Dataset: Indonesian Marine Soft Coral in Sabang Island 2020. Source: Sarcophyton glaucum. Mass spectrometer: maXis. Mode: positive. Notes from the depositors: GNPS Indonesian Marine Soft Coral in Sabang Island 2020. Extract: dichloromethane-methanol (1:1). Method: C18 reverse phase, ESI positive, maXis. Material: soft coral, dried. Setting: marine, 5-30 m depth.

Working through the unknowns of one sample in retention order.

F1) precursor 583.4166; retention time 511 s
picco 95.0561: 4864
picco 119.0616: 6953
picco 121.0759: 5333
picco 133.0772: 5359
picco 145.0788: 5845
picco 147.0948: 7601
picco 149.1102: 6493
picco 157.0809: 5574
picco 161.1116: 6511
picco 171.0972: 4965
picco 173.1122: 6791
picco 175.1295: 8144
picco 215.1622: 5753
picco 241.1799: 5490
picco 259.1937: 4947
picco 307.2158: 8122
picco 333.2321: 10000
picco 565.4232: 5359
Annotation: Small ions: 121.0759 C7H9N2+.

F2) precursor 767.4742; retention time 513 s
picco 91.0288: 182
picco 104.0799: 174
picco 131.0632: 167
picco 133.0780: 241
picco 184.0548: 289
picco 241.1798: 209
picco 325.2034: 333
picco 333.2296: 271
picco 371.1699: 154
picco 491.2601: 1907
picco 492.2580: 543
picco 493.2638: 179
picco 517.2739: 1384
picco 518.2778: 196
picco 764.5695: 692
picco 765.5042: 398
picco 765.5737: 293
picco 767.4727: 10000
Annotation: Small ions: 91.0288 C5H3N2+.

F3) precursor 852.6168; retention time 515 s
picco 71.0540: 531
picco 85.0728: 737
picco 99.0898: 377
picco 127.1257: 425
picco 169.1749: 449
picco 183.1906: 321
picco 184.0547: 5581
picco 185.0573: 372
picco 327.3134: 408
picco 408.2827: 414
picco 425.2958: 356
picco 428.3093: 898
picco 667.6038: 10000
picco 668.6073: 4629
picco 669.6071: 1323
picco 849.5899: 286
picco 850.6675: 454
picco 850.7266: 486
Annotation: Tentative composition C48H87NO9P+.

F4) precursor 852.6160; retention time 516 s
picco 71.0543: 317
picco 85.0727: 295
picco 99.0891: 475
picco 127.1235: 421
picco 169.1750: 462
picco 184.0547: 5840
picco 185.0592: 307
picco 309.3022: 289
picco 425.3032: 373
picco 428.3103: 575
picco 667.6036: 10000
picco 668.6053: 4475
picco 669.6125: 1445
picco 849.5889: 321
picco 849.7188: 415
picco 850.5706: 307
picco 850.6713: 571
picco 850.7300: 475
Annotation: Tentative composition C48H87NO9P+.

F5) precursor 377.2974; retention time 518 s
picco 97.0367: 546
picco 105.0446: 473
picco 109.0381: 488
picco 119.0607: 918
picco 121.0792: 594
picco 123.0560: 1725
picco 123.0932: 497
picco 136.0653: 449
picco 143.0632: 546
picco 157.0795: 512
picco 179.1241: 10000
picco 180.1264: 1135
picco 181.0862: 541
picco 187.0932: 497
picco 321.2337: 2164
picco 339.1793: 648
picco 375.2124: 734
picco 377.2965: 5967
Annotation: Precursor loses C4H8 to 321.2337. Small ions: 119.0607 C7H7N2+.

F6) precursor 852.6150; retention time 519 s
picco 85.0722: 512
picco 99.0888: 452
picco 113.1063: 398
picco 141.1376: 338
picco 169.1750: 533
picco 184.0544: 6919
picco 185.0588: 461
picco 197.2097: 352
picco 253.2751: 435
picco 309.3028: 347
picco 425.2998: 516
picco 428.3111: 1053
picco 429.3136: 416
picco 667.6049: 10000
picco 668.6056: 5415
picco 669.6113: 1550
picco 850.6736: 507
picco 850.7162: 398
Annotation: Tentative composition C48H87NO9P+.

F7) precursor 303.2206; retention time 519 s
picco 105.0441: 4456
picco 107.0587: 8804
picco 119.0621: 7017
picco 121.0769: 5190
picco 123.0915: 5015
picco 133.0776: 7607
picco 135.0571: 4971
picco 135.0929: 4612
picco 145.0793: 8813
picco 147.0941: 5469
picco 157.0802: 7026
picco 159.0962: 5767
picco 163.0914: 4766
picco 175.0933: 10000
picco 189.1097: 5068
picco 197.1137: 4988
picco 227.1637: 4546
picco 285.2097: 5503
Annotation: Precursor loses H2O to 285.2097.

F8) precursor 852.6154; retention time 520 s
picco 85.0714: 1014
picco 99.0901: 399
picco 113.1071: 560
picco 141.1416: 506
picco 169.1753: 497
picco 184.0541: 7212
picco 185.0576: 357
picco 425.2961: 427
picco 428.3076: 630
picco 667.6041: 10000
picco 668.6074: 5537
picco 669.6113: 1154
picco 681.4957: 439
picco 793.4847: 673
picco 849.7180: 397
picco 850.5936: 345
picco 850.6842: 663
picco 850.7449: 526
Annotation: Tentative composition C48H87NO9P+.

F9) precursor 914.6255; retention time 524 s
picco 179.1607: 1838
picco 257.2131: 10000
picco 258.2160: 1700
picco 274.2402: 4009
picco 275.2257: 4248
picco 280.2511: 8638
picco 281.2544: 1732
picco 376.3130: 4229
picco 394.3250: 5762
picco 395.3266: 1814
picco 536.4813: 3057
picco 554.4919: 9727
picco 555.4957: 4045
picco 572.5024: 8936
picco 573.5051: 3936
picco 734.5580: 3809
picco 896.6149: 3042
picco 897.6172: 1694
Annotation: Precursor loses H2O to 896.6149.

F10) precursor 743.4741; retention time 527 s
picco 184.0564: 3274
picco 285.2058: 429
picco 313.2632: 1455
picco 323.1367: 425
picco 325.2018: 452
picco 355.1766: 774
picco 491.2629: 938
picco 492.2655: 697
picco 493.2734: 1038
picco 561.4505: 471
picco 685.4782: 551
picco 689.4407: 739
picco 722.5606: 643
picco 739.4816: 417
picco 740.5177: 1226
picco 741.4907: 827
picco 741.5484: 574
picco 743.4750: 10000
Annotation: Precursor loses 3 H2O to 689.4407.

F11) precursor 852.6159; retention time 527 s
picco 71.0544: 270
picco 85.0721: 725
picco 99.0900: 363
picco 113.1084: 300
picco 141.1404: 300
picco 155.1569: 274
picco 169.1762: 344
picco 184.0540: 5161
picco 185.0582: 350
picco 425.3010: 492
picco 428.3092: 558
picco 667.6030: 10000 "C45H79O3+ (loss of C3H8NO6P)"
picco 668.6080: 4502
picco 669.6097: 1249
picco 689.4346: 401
picco 849.7224: 522
picco 850.5753: 357
picco 850.6785: 349
Annotation: Tentative composition C48H87NO9P+.

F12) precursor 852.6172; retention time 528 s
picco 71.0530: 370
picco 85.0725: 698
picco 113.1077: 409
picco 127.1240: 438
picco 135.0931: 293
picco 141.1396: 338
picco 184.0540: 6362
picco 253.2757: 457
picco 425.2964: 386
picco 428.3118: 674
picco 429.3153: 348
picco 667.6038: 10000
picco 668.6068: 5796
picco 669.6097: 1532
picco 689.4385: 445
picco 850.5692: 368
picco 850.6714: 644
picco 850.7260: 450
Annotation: Tentative composition C48H87NO9P+.

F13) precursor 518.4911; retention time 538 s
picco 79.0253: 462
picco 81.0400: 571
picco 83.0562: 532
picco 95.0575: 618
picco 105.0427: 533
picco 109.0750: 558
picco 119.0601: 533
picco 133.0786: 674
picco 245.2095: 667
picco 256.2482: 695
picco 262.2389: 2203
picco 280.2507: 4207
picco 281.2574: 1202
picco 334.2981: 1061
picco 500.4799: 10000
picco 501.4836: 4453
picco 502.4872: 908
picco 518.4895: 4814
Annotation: Precursor loses H2O to 500.4799. Small ions: 119.0601 C7H7N2+.

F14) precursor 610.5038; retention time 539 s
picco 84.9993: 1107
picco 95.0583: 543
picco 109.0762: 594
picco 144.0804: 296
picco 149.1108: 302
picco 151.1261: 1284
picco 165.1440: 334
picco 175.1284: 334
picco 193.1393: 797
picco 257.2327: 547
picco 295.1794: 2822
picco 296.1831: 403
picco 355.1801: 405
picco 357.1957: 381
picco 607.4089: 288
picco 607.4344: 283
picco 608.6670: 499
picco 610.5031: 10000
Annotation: Small ions: 144.0804 C10H10N+, 109.0762 C6H9N2+.

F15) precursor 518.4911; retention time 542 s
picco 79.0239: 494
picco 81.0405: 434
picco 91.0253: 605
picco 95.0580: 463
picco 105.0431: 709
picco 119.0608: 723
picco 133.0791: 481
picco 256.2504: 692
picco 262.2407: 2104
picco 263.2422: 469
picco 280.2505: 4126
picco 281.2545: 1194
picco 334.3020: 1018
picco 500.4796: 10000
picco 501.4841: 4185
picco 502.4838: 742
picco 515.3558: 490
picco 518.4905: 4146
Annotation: Precursor loses H2O to 500.4796. Small ions: 119.0608 C7H7N2+.

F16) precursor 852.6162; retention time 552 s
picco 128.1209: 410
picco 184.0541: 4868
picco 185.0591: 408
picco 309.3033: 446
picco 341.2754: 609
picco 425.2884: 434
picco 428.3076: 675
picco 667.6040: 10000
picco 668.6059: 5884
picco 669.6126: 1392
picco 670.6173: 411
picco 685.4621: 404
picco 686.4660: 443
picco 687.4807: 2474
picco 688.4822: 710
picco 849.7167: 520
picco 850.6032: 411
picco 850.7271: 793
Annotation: Tentative composition C48H87NO9P+.

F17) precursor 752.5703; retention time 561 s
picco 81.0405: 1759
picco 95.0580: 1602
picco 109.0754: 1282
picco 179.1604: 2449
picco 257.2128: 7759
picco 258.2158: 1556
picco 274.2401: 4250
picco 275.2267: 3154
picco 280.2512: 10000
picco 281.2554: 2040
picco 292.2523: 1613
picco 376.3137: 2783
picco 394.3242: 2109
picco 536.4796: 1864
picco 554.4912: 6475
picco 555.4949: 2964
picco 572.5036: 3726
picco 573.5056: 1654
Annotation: Precursor loses C6H12O6 to 572.5036.

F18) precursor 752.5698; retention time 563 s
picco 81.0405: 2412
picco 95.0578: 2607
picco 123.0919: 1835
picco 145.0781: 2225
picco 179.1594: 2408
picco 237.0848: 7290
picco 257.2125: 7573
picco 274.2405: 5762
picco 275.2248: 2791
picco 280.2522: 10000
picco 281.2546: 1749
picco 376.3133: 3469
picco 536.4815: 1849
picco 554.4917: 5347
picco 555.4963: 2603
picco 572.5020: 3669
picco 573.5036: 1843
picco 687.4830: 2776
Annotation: Small ions: 123.0919 C7H11N2+.

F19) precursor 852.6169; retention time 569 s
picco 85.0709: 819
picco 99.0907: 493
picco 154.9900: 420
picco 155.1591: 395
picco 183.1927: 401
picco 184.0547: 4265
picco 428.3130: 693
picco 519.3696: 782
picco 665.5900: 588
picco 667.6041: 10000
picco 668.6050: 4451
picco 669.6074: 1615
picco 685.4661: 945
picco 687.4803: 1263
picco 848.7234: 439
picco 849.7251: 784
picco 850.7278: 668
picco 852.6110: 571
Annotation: Tentative composition C48H87NO9P+.

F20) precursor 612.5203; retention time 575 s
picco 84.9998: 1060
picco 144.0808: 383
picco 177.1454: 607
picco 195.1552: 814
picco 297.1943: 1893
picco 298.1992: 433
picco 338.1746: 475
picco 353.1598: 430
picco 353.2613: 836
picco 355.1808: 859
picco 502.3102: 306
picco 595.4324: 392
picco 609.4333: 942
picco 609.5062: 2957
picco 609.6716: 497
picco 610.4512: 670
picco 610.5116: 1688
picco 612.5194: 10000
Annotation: Small ions: 144.0808 C10H10N+.

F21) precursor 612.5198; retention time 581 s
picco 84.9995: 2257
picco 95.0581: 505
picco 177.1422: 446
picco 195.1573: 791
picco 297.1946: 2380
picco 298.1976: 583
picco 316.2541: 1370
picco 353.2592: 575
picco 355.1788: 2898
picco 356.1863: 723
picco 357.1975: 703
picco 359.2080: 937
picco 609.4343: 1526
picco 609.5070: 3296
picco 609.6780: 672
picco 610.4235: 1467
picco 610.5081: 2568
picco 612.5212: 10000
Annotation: Unknown.

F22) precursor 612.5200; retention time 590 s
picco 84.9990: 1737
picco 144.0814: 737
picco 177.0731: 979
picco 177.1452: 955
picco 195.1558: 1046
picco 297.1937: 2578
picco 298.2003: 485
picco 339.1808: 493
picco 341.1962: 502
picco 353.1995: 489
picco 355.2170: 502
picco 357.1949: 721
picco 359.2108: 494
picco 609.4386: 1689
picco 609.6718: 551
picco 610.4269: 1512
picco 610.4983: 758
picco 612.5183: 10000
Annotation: Unknown.

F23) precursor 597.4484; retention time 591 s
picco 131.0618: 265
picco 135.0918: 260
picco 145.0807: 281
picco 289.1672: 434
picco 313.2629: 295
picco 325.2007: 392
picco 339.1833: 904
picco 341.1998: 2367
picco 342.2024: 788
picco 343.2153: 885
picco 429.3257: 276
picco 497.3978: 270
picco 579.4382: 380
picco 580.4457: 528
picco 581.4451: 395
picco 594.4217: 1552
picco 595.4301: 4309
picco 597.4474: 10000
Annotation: Tentative formulas, best first: C33H61N2O7+ 0.80. If right, neutral C33H60N2O7, [M+H]+. Under C33H61N2O7+: fragment formulas: 579.4382 C33H59N2O6+, 325.2007 C18H29O5+, 313.2629 C21H33N2+, 135.0918 C8H11N2+.

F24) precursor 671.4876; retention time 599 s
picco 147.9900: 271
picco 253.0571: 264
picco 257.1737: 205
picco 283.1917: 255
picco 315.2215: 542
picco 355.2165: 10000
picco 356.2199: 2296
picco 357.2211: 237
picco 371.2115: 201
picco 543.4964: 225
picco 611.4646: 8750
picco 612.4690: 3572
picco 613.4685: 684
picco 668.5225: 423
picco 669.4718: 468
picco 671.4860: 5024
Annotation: Tentative composition C39H68NaO7+.

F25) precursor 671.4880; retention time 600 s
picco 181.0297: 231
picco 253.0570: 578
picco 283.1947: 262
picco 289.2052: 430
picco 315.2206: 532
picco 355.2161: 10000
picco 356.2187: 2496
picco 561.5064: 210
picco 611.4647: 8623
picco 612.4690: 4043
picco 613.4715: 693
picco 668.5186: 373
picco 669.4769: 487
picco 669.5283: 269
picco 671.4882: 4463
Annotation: Tentative composition C39H68NaO7+.
